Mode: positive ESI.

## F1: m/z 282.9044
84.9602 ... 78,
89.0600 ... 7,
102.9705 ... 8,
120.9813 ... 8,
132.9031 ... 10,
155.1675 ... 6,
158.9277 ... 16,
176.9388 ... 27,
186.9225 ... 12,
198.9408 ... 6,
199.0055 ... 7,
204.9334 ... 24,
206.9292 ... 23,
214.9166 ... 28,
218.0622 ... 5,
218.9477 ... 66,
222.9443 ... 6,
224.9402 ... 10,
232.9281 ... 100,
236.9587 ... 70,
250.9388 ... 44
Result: Reads as inorganic or metal-containing ion. Confidence 0.80. Elutes at 0.6 min.

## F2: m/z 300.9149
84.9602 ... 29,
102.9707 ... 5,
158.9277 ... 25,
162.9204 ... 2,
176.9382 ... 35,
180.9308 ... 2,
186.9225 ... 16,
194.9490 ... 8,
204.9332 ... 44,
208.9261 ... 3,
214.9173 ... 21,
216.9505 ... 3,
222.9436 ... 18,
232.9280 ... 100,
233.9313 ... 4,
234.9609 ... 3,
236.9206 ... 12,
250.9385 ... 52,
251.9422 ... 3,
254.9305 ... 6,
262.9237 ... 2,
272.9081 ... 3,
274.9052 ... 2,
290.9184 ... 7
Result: Reads as inorganic or metal-containing ion. Confidence 0.80. Elutes at 0.6 min.

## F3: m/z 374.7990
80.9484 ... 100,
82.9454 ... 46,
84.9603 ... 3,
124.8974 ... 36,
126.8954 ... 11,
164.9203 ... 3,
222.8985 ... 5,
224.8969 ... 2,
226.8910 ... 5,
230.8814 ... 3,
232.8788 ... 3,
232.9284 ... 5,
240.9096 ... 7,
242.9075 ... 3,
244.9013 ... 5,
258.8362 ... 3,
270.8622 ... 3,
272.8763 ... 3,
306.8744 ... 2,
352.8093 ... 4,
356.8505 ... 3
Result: Reads as inorganic or metal-containing ion. Confidence 0.65. Elutes at 0.7 min.

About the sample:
Source given for the study: environmental samples
MS platform: Q Exactive
Preparation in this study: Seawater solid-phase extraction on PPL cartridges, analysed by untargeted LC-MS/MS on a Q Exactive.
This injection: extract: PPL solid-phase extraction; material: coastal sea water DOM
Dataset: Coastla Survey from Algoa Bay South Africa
